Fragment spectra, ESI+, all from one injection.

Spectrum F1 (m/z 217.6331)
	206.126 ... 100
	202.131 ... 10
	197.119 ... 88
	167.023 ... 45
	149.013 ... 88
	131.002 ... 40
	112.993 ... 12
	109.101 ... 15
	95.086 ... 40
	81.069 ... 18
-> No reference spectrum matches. No confident formula. RT 9.1 min.

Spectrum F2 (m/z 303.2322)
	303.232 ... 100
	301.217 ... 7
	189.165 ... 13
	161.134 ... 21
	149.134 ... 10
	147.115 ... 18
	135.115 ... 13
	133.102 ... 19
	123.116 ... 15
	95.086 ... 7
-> The ion is C20H31O2+. RT 9.1 min.

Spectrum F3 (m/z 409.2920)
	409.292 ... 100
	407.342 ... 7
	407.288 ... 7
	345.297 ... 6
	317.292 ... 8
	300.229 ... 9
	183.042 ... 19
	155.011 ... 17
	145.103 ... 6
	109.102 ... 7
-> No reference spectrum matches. No confident formula. Fragments with one fitting formula: 109.102 C8H13+. RT 9.1 min.

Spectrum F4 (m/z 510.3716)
	508.372 ... 8
	507.389 ... 8
	374.259 ... 22
	370.354 ... 18
	369.349 ... 47
	341.309 ... 8
	337.204 ... 9
	205.195 ... 6 (C15H25+)
	161.134 ... 8
	142.027 ... 100 (C2H9NO4P+)
-> [M+H]+ of C29H52NO4P; probably CC(C)CCCC(C)C1CCC2C3CC=C4CC(OP(=O)(O)OCCN)CCC4(C)C3CCC12C or a near isomer. (p = 0.73). RT 9.2 min.
Candidates for C29H52NO4P [M+H]+, with the chance of each: CC(C)CCCC(C)C1CCC2C3CC=C4CC(OP(=O)(O)OCCN)CCC4(C)C3CCC12C 34%; other 66%

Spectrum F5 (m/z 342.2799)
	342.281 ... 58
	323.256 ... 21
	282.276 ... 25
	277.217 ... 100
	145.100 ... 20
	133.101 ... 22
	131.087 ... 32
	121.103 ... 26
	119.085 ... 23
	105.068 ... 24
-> Best ion formula, uncertain: C23H36NO+. This scan alone may not settle the call. RT 9.2 min.

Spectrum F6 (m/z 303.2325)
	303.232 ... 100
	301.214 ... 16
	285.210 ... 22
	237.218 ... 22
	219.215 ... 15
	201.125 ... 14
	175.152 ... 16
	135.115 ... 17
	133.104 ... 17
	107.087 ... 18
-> The ion is C20H31O2+. RT 9.2 min.

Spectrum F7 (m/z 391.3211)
	391.319 ... 100 (C25H43O3+ precursor)
	374.321 ... 13 (C25H42O2+•)
	373.312 ... 76 (C25H41O2+ (loss of H2O))
	337.207 ... 14
	318.252 ... 14
	163.077 ... 28
	149.061 ... 39 (C9H9O2+)
	137.061 ... 13 (C8H9O2+)
	123.044 ... 85 (C7H7O2+)
	83.086 ... 20 (C6H11+)
-> Ion C25H43O3+, likely [M+H]+ of C25H42O3; structure open. (p = 0.84). RT 9.1 min.
Candidates for C25H42O3 [M+H]+, with the chance of each: 1-(3,5-dihydroxyphenyl)nonadecan-2-one, CCCCCCCCCCCCCCCCCC(=O)Cc1cc(O)cc(O)c1 7%; OCCCCCCCCCCC=CCCCCCCCc1cc(O)cc(O)c1 (in silico) 5%; other 88%

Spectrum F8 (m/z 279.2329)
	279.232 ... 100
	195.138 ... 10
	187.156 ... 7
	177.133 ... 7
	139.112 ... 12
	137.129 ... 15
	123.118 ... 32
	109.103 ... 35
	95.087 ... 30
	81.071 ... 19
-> The ion is C18H31O2+. RT 9.2 min.

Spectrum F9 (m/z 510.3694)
	510.364 ... 8
	374.757 ... 13
	374.262 ... 38
	370.359 ... 12
	369.352 ... 50 (C27H45+)
	341.306 ... 9
	161.133 ... 17 (C12H17+)
	147.118 ... 10 (C11H15+)
	142.027 ... 100 (C2H9NO4P+)
	135.118 ... 7 (C10H15+)
-> [M+H]+ of C29H52NO4P; probably CC(C)CCCC(C)C1CCC2C3CC=C4CC(OP(=O)(O)OCCN)CCC4(C)C3CCC12C or a near isomer. Likely class: Steroids and steroid derivatives. (p = 0.73). RT 9.2 min.
Candidates for C29H52NO4P [M+H]+, with the chance of each: CC(C)CCCC(C)C1CCC2C3CC=C4CC(OP(=O)(O)OCCN)CCC4(C)C3CCC12C 34%; other 66%

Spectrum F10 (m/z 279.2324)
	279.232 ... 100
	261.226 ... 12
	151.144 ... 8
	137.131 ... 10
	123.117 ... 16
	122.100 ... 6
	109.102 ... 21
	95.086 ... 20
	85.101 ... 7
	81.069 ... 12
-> The ion is C18H31O2+. RT 9.2 min.

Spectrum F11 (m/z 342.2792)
	342.280 ... 100 (C23H36NO+ precursor)
	311.237 ... 25 (C22H31O+ (loss of CH5N))
	277.218 ... 28
	173.133 ... 27 (C13H17+)
	159.117 ... 28 (C12H15+)
	145.101 ... 26 (C11H13+)
	133.102 ... 42 (C10H13+)
	131.086 ... 37 (C10H11+)
	121.102 ... 25 (C9H13+)
	95.086 ... 25 (C7H11+)
-> Best ion formula, uncertain: C23H36NO+. (p = 0.89). RT 9.2 min.
Candidates, with the chance of each: CC1(N=C2CCC3C4CC=C5CC(O)CCC5(C)C4CCC23C)CC1 as [M+H]+ 14%; CC(=O)C1C(N(C)C)CC2C3CC=C4CC(O)CCC4(C)C3CCC21C as [M+H-H2O]+ 7%; CC12CCC3C(CCC4=CC(C=CCCN)CCC43C)C1CCC2=O as [M+H]+ 3%; other 76%

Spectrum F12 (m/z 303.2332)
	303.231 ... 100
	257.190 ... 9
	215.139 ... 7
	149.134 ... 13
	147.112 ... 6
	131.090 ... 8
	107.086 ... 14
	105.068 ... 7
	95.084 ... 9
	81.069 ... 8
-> The ion is C20H31O2+. RT 9.2 min.

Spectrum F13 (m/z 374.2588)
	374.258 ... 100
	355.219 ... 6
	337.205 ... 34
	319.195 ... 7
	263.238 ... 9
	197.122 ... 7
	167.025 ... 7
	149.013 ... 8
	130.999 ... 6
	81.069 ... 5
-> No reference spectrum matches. No confident formula. RT 9.1 min.

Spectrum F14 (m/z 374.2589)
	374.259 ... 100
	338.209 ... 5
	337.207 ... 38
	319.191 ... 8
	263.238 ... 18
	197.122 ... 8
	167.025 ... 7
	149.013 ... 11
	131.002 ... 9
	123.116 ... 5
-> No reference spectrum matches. No confident formula. Fragments with one fitting formula: 123.116 C9H15+. RT 9.1 min.

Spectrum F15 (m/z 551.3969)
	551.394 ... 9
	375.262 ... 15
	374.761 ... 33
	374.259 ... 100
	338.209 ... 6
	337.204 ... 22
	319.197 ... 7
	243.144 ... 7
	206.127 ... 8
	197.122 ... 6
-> Best ion formula, uncertain: C31H56N2O4P+. This ion alone may not settle the call. (p = 0.69). RT 9.1 min.

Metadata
Organism: Mus musculus
Mass spectrometer: maXis
Preparation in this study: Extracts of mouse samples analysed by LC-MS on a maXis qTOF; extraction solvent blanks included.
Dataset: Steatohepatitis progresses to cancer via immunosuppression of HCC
Keywords: HCC, NAFLD, NASH
